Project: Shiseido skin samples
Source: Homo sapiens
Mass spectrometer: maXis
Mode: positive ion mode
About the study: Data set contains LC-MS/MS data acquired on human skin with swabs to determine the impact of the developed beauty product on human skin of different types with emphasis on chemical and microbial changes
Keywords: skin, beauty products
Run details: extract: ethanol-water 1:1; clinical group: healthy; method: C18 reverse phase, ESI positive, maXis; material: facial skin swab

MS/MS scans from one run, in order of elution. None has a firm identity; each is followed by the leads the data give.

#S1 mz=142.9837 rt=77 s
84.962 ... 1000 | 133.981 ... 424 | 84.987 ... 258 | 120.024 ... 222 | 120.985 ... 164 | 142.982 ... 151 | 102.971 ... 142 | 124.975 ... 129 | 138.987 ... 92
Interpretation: Reads as inorganic or metal-containing ion.

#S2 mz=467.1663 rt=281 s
245.078 ... 1000 = C12H14NaO4+ | 103.075 ... 206 = C5H11O2+ | 246.080 ... 157 | 177.112 ... 150 = C8H17O4+ | 464.879 ... 112 | 133.086 ... 110 = C6H13O3+ | 89.061 ... 89 = C4H9O2+ | 117.093 ... 83 | 428.848 ... 78 | 368.884 ... 74 | 464.246 ... 71 | 295.991 ... 52 | 147.101 ... 48 = C7H15O3+ | 392.825 ... 44 | 239.138 ... 41 = C15H20NaO+ | 464.748 ... 41 | 394.840 ... 41 | 429.865 ... 40 | 433.256 ... 40
Interpretation: [2M+Na]+ of C12H14O4; best candidate, uncertain: Diethyl phthalate, CCOC(=O)c1ccccc1C(=O)OCC. Another ion of the same compound would help confirm this.

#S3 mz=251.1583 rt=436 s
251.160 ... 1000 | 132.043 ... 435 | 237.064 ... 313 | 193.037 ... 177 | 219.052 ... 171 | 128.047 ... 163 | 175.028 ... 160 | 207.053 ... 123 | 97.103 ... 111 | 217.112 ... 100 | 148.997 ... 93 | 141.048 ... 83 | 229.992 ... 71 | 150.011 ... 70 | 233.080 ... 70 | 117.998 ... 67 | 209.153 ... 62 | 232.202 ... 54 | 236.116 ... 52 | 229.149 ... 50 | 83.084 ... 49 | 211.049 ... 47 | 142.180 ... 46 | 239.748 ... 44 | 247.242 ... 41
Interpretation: Low-mass fragments fit 97.103 C7H13+, 83.084 C6H11+.

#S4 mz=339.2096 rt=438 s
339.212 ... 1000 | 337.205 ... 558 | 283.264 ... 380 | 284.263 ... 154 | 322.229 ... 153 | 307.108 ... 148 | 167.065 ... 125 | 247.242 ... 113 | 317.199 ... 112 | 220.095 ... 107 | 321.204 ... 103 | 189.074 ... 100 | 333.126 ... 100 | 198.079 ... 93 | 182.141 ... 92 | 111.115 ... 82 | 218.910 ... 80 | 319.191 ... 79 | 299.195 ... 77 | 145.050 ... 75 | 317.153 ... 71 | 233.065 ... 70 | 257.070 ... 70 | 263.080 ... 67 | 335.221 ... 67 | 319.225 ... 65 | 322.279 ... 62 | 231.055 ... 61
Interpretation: Low-mass fragments fit 111.115 C8H15+.

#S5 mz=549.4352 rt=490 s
311.297 ... 1000 = C20H39O2+ | 312.297 ... 370 | 536.997 ... 118 | 241.954 ... 71 | 547.395 ... 66 | 529.104 ... 56 | 313.298 ... 54 | 305.152 ... 47 | 484.182 ... 46 | 533.170 ... 46 | 474.328 ... 45 | 284.269 ... 45 | 527.989 ... 45 | 239.144 ... 43 = C17H19O+ | 313.204 ... 43 | 527.355 ... 41 | 133.085 ... 40
Interpretation: Best ion formula, uncertain: C30H61O8+. Another ion of the same compound would help confirm this.
